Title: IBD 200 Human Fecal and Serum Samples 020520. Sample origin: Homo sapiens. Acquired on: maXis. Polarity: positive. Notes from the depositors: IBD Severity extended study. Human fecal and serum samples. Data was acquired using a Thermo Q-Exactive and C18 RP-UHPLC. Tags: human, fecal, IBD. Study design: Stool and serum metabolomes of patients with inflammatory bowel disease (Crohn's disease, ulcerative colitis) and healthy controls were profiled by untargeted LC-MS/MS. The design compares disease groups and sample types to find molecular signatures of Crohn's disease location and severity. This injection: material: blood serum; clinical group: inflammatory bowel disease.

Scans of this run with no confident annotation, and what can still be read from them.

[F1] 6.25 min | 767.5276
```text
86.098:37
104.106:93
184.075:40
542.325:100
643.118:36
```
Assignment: Best ion formula, uncertain: C42H76N2O8P+. (p = 0.53).
Annotated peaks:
86.098 C5H12N+
104.106 C5H14NO+
542.325 C28H49NO7P+

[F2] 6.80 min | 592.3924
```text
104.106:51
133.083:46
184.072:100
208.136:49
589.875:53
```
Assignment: Probably PC 22:1, C30H59NO8P, as [M]+. (p = 0.78).
Annotated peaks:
104.106 C5H14NO+

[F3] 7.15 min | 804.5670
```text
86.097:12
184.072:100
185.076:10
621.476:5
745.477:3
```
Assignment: Best ion formula, uncertain: C43H83NO10P+. (p = 0.63).
Annotated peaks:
86.097 C5H12N+
621.476 C37H65O7+

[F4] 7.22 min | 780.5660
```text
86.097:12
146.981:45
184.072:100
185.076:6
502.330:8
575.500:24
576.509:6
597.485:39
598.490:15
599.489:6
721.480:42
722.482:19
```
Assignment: A weak lead: PC 36:5, C44H78NO8P, [M+H]+. (p = 0.58).
Annotated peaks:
86.097 C5H12N+
502.330 C26H49NO6P+
721.480 C41H70O8P+

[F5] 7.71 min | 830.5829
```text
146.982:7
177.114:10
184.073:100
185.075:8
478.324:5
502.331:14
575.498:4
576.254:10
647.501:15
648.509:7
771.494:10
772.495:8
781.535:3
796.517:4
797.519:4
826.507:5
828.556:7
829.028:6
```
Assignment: Best ion formula, uncertain: C45H85NO10P+.
Annotated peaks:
478.324 C24H49NO6P+

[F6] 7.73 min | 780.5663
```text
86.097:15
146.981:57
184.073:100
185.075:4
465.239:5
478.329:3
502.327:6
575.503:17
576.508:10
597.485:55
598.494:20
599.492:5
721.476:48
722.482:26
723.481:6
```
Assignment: A weak lead: PC 36:5, C44H78NO8P, [M+H]+. (p = 0.58).
Annotated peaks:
86.097 C5H12N+
465.239 C25H38O6P+
502.327 C26H49NO6P+
575.503 C37H67O4+
721.476 C41H70O8P+
722.482 C40H69NO8P+

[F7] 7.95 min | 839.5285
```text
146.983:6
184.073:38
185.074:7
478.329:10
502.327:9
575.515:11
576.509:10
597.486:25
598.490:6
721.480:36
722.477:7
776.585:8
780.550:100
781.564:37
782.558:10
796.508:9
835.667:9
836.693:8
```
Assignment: Best ion formula, uncertain: C44H76N2O11P+.

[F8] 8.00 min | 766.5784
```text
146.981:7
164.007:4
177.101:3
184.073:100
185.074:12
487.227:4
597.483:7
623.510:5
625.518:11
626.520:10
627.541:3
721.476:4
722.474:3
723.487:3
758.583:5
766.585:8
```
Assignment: Best ion formula, uncertain: C44H81NO7P+. This scan alone may not settle the call. (p = 0.69)

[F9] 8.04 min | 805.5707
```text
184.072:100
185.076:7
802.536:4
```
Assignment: Best ion formula, uncertain: C42H82N2O10P+. This scan alone may not settle the call. (p = 0.70)

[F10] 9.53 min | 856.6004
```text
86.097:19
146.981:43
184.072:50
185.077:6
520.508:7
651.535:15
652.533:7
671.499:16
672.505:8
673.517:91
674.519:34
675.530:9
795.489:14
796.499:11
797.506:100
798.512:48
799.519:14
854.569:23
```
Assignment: Best ion formula, uncertain: C47H89KNNaO6P+. Another ion of the same compound would help confirm this.

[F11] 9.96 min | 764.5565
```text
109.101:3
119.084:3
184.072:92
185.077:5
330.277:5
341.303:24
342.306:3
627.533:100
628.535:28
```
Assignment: Best ion formula, uncertain: C42H80NNaO7P+. Another ion of the same compound would help confirm this. (p = 0.59).
Annotated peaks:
341.303 C21H41O3+

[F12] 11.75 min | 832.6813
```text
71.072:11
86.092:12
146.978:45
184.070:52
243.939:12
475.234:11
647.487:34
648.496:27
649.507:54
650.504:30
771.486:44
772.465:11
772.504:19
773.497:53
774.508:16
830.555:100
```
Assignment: Best ion formula, uncertain: C47H95NO8P+.

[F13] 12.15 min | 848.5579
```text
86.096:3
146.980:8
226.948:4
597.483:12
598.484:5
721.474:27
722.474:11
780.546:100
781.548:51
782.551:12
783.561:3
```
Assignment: Best ion formula, uncertain: C46H84KNO8P+. Another ion of the same compound would help confirm this.
